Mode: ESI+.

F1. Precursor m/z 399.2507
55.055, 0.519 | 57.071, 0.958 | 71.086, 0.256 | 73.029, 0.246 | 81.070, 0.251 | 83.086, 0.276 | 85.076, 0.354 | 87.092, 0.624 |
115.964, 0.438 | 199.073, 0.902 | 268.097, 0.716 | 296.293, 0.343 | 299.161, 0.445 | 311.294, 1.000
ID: Best ion formula, uncertain: C18H40O7P+. Likely class: Organic phosphoric acids and derivatives. Eluted at 191 s.
Peak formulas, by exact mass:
- 299.161 C12H28O6P+ (loss of C6H12O)
- 199.073 C6H16O5P+
- 83.086 C6H11+
- 81.070 C6H9+
- 73.029 C3H5O2+
- 71.086 C5H11+
- 57.071 C4H9+
- 55.055 C4H7+

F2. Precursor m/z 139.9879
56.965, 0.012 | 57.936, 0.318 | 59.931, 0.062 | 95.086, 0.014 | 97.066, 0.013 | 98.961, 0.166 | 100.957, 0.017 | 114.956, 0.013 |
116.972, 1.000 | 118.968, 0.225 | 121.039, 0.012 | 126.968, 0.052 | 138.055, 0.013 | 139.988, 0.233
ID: Likely inorganic or metal-containing ion. Eluted at 175 s.

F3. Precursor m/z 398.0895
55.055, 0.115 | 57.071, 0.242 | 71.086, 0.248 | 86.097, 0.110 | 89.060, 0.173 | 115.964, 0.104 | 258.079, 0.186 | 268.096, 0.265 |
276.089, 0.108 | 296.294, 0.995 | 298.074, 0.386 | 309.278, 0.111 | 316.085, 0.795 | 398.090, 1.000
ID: Small ions: 89.060 C4H9O2+, 86.097 C5H12N+. Commonly read as 89.060 (polyethylene glycol unit), though other structures fit. No formula scored well. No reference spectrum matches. Eluted at 178 s.

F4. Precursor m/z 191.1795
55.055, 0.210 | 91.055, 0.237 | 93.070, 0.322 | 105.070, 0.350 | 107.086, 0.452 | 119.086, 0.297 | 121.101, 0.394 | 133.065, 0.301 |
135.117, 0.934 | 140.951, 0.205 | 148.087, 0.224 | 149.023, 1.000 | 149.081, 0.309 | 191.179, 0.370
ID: Ion formula C14H23+; adduct and structure open. Eluted at 191 s.
Peak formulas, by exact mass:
- 191.179 C14H23+ (precursor)
- 135.117 C10H15+ (loss of C4H8)
- 121.101 C9H13+ (loss of C5H10)
- 119.086 C9H11+ (loss of C5H12)
- 107.086 C8H11+ (loss of C6H12)
- 105.070 C8H9+ (loss of C6H14)
- 93.070 C7H9+ (loss of C7H14)
- 91.055 C7H7+ (loss of C7H16)
- 55.055 C4H7+ (loss of C10H16)

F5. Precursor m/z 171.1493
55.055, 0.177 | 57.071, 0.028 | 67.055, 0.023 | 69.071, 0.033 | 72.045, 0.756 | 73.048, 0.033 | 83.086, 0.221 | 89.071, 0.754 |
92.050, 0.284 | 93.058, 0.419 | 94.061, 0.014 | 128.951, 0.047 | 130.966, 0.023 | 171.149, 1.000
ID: C9H19N2O+; most likely C9H18N2O as [M+H]+. No structure assigned. Eluted at 188 s.
Peak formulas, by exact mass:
- 171.149 C9H19N2O+ (precursor)
- 93.058 C6H7N+•
- 92.050 C6H6N+ (loss of C3H13NO)
- 89.071 C3H9N2O+ (loss of C6H10)
- 83.086 C6H11+ (loss of C3H8N2O)
- 72.045 C3H6NO+ (loss of C6H13N)
- 69.071 C5H9+ (loss of C4H10N2O)
- 55.055 C4H7+ (loss of C5H12N2O)
Chance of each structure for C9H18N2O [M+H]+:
- 3-Cyclohexyl-1,1-dimethylurea, CN(C)C(=O)NC1CCCCC1, p=36%
- something else, p=64%

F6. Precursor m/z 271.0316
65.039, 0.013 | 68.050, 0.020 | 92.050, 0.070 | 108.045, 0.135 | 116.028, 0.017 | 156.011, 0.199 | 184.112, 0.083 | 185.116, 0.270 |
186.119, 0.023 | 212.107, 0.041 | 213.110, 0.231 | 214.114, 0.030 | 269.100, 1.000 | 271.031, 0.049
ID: Ion formula C9H11N4O2S2+; adduct and structure open. Some main peaks are unassigned, so the spectrum may be mixed. Eluted at 173 s.

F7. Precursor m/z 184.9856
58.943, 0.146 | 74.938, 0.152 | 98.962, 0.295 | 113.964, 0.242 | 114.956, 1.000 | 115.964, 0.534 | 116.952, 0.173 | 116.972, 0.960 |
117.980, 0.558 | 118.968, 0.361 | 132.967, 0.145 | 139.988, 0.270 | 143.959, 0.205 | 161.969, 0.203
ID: Likely inorganic or metal-containing ion. Eluted at 179 s.

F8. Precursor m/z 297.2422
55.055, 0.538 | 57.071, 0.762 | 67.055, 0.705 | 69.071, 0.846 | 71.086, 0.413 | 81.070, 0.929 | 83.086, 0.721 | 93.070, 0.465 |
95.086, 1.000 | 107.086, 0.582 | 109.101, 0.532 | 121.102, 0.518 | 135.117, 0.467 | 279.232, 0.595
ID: Tentatively the lipid FA 18:1;O2 (C18H34O4, [M+H-H2O]+). Eluted at 183 s.
Peak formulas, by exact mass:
- 279.232 C18H31O2+ (loss of H2O)
- 135.117 C10H15+ (loss of C8H18O3)
- 121.102 C9H13+ (loss of C9H20O3)
- 109.101 C8H13+ (loss of C10H20O3)
- 107.086 C8H11+ (loss of C10H22O3)
- 95.086 C7H11+
- 93.070 C7H9+
- 83.086 C6H11+
- 81.070 C6H9+
- 71.086 C5H11+
- 69.071 C5H9+
- 67.055 C5H7+
- 57.071 C4H9+
- 55.055 C4H7+

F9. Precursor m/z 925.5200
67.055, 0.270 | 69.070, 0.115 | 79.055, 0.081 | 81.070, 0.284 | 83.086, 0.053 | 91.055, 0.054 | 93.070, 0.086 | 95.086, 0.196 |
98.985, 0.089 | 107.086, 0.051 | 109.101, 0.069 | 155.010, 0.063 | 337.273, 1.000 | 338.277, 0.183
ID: Best ion formula, uncertain: C45H83O15P2+. Eluted at 187 s.
Peak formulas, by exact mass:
- 337.273 C21H37O3+
- 155.010 C3H8O5P+
- 109.101 C8H13+
- 107.086 C8H11+
- 98.985 H4O4P+
- 95.086 C7H11+
- 93.070 C7H9+
- 91.055 C7H7+
- 83.086 C6H11+
- 81.070 C6H9+
- 79.055 C6H7+
- 69.070 C5H9+
- 67.055 C5H7+
Chance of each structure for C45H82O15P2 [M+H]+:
- CCCCCC=CCC=CCCCCCCCC(=O)OCC(O)COP(=O)(O)OCC(O)COP(=O)(O)OCC(O)COC(=O)CCCCCCCC=CCC=CCCCCC, p=30%
- something else, p=70%

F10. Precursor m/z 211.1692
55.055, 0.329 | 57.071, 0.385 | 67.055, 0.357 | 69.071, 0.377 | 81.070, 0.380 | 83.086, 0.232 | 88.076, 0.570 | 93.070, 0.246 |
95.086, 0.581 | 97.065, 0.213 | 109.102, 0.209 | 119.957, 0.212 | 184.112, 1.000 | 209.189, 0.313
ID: Small ions: 109.102 C8H13+, 97.065 C6H9O+, 95.086 C7H11+, 93.070 C7H9+, 83.086 C6H11+. No formula scored well. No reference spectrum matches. Eluted at 186 s.

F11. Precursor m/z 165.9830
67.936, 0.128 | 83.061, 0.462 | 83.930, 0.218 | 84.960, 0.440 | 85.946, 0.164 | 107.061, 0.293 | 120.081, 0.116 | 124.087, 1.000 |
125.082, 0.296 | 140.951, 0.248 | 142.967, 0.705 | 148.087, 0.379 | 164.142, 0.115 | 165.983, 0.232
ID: Likely inorganic or metal-containing ion. This scan alone may not settle the call. Eluted at 191 s.

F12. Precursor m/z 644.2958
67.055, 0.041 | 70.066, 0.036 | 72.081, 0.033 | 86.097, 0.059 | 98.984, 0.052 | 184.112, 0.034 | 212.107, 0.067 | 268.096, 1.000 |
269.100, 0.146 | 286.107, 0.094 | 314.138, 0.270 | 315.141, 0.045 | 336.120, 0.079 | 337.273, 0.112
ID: Likely Coumarin 314, CCOC(=O)c1cc2cc3c4c(c2oc1=O)CCCN4CCC3 (C18H19NO4, [2M+NH4]+). Likely class: Coumarins and derivatives. This ion alone may not settle the call. Eluted at 175 s.
Peak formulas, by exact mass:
- 314.138 C18H20NO4+
- 286.107 C16H16NO4+ (piece *OC(=O)c1cc2cc3c4c(c2oc1=O)CCCN4CCC3)
- 268.096 C16H14NO3+ (piece *C(=O)c1cc2cc3c4c(c2oc1=O)CCCN4CCC3)
- 212.107 C14H14NO+
- 86.097 C5H12N+
- 67.055 C5H7+

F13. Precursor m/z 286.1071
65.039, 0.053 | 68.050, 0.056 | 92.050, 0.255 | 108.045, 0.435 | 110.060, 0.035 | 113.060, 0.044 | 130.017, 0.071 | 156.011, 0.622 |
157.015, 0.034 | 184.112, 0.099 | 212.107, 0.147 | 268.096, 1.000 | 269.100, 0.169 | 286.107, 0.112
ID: Tentatively Coumarin 343, O=C(O)c1cc2cc3c4c(c2oc1=O)CCCN4CCC3 or a related isomer (C16H15NO4, [M+H]+). Eluted at 174 s.
Peak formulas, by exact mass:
- 286.107 C16H16NO4+ (precursor)
- 268.096 C16H14NO3+ (loss of H2O)
- 212.107 C14H14NO+ (loss of C2H2O3)
- 184.112 C13H14N+ (loss of C3H2O4)
- 113.060 C6H9O2+ (loss of C10H7NO2)
- 108.045 C6H6NO+ (loss of C10H10O3)
- 92.050 C6H6N+ (loss of C10H10O4)
- 68.050 C4H6N+
- 65.039 C5H5+
Chance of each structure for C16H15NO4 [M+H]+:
- Coumarin 343, O=C(O)c1cc2cc3c4c(c2oc1=O)CCCN4CCC3, p=42%
- something else, p=58%

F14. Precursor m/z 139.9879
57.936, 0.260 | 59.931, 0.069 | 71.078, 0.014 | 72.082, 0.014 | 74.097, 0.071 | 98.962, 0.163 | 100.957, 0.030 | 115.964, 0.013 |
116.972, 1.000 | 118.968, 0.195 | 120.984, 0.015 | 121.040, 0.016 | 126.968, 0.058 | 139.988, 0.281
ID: Likely inorganic or metal-containing ion. Eluted at 185 s.

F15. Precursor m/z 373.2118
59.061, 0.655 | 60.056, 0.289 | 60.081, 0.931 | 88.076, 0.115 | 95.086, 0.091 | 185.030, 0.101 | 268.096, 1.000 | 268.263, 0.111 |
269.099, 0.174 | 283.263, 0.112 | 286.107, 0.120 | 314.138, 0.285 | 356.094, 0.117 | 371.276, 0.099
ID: Losses from the precursor: C3H9N to 314.138. Small ions: 95.086 C7H11+, 88.076 C4H10NO+. No formula scored well. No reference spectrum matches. Eluted at 191 s.

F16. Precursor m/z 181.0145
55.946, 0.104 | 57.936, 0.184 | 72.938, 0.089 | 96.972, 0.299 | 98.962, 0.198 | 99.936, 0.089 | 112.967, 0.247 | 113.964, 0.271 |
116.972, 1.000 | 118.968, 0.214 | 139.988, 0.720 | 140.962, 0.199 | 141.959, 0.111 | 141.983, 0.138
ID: Likely inorganic or metal-containing ion. Eluted at 189 s.

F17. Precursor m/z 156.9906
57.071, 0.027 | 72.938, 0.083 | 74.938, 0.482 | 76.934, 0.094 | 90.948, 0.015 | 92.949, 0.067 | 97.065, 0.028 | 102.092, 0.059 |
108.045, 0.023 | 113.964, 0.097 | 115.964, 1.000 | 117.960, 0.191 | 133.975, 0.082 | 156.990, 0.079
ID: Likely inorganic or metal-containing ion. Eluted at 178 s.

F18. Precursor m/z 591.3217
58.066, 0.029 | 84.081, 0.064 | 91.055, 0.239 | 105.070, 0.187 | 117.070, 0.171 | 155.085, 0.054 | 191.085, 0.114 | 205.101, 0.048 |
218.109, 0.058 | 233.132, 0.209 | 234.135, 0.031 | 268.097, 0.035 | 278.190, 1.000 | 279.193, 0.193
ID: Best ion formula, uncertain: C38H43N2O4+. Eluted at 173 s.
Peak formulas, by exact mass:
- 278.190 C20H24N+
- 233.132 C18H17+
- 205.101 C16H13+
- 191.085 C15H11+
- 155.085 C12H11+
- 117.070 C9H9+
- 105.070 C8H9+
- 91.055 C7H7+
- 84.081 C5H10N+

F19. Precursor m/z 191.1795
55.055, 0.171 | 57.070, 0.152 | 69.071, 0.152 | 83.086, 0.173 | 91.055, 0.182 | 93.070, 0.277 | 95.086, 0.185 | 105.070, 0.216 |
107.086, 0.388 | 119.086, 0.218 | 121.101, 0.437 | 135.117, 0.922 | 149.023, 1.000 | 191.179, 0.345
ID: Ion formula C14H23+; adduct and structure open. Eluted at 180 s.
Peak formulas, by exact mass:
- 191.179 C14H23+ (precursor)
- 135.117 C10H15+ (loss of C4H8)
- 121.101 C9H13+ (loss of C5H10)
- 119.086 C9H11+ (loss of C5H12)
- 107.086 C8H11+ (loss of C6H12)
- 105.070 C8H9+ (loss of C6H14)
- 95.086 C7H11+ (loss of C7H12)
- 93.070 C7H9+ (loss of C7H14)
- 91.055 C7H7+ (loss of C7H16)
- 83.086 C6H11+ (loss of C8H12)
- 69.071 C5H9+ (loss of C9H14)
- 57.070 C4H9+ (loss of C10H14)
- 55.055 C4H7+ (loss of C10H16)

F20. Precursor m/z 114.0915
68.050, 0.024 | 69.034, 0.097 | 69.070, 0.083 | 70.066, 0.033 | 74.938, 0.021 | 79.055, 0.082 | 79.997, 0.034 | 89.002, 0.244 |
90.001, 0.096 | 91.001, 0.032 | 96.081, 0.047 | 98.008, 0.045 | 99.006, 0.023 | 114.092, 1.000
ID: C6H12NO+; most likely C6H11NO as [M+H]+. No structure assigned. Eluted at 181 s.

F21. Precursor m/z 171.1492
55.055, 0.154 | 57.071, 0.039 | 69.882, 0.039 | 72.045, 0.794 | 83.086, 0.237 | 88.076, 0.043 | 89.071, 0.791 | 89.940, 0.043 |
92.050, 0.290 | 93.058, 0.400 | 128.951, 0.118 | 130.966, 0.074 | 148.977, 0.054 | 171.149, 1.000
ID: C9H19N2O+; most likely C9H18N2O as [M+H]+. No structure assigned. Eluted at 177 s.
Peak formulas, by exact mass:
- 171.149 C9H19N2O+ (precursor)
- 93.058 C6H7N+•
- 92.050 C6H6N+ (loss of C3H13NO)
- 89.071 C3H9N2O+ (loss of C6H10)
- 88.076 C4H10NO+ (loss of C5H9N)
- 83.086 C6H11+ (loss of C3H8N2O)
- 72.045 C3H6NO+ (loss of C6H13N)
- 57.071 C4H9+ (loss of C5H10N2O)
- 55.055 C4H7+ (loss of C5H12N2O)
Chance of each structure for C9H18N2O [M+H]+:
- 3-Cyclohexyl-1,1-dimethylurea, CN(C)C(=O)NC1CCCCC1, p=35%
- something else, p=65%

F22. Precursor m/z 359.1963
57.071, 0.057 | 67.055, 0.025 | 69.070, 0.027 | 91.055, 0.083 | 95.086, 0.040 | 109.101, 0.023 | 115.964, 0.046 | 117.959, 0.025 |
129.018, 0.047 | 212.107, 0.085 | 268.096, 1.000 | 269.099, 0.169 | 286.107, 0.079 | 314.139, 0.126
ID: Ion formula C20H27N2O4+; adduct and structure open. Some main peaks are unassigned, so the spectrum may be mixed. Eluted at 188 s.

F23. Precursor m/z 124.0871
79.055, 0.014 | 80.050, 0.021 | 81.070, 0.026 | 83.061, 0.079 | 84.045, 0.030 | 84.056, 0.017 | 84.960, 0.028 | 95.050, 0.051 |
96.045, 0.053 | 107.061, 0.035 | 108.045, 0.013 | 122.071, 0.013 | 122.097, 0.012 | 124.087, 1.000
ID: Ion formula C6H10N3+; adduct and structure open. May be an in-source fragment. Eluted at 177 s.

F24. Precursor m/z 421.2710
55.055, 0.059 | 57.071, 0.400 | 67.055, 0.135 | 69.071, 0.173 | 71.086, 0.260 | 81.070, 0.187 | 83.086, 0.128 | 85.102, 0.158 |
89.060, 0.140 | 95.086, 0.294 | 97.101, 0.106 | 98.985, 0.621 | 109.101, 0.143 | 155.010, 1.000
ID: Best ion formula, uncertain: C21H42O6P+. Eluted at 188 s.
Peak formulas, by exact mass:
- 155.010 C3H8O5P+
- 109.101 C8H13+
- 98.985 H4O4P+
- 97.101 C7H13+
- 95.086 C7H11+
- 85.102 C6H13+
- 83.086 C6H11+
- 81.070 C6H9+
- 71.086 C5H11+
- 69.071 C5H9+
- 67.055 C5H7+
- 57.071 C4H9+
- 55.055 C4H7+
Chance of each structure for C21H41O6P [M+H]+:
- CPA(18:0/0:0), CCCCCCCCCCCCCCCCCC(=O)OCC1COP(=O)(O)O1, p=41%
- something else, p=59%

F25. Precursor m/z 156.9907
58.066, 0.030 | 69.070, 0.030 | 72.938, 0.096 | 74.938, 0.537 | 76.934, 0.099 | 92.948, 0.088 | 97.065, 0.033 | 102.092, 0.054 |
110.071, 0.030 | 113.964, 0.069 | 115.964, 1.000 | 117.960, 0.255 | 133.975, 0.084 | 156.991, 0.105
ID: Likely inorganic or metal-containing ion. Eluted at 188 s.

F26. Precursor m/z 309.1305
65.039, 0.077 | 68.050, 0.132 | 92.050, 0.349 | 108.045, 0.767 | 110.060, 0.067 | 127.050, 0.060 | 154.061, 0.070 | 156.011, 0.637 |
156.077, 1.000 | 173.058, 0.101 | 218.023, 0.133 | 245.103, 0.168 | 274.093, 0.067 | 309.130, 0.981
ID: Best ion formula, uncertain: C14H22NaO6+. This ion alone may not settle the call. Eluted at 181 s.

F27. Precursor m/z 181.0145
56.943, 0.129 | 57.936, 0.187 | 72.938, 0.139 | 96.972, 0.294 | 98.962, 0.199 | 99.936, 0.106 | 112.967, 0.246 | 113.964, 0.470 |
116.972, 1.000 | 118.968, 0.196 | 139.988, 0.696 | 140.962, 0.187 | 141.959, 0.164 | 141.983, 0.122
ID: Likely inorganic or metal-containing ion. Eluted at 176 s.

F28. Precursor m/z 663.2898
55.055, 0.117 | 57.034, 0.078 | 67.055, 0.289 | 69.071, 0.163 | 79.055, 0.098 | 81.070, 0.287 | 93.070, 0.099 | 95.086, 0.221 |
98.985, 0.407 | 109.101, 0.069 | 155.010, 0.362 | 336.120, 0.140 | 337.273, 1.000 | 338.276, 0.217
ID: Small ions: 109.101 C8H13+, 95.086 C7H11+, 93.070 C7H9+. No formula scored well. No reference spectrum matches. Eluted at 183 s.

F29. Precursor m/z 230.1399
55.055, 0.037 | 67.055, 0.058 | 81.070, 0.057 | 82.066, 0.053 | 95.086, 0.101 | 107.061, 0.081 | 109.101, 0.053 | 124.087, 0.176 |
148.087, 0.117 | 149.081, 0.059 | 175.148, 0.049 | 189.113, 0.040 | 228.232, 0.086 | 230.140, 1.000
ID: Best ion formula, uncertain: C12H16N5+. Eluted at 192 s.
Peak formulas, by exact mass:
- 230.140 C12H16N5+ (precursor)
- 189.113 C10H13N4+ (loss of C2H3N)
- 149.081 C7H9N4+ (loss of C5H7N)
- 148.087 C8H10N3+ (loss of C4H6N2)
- 124.087 C6H10N3+ (loss of C6H6N2)
- 109.101 C8H13+ (loss of C4H3N5)
- 107.061 C6H7N2+ (loss of C6H9N3)
- 95.086 C7H11+ (loss of C5H5N5)
- 82.066 C5H8N+ (loss of C7H8N4)
- 81.070 C6H9+ (loss of C6H7N5)
- 67.055 C5H7+ (loss of C7H9N5)
- 55.055 C4H7+ (loss of C8H9N5)

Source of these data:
Organism or sample type: Mus musculus
MS platform: Q Exactive
Preparation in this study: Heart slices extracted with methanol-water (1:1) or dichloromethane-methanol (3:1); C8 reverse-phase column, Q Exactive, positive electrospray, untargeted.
Run details: run type: standard; method: C8 column, positive mode, Q Exactive
Title: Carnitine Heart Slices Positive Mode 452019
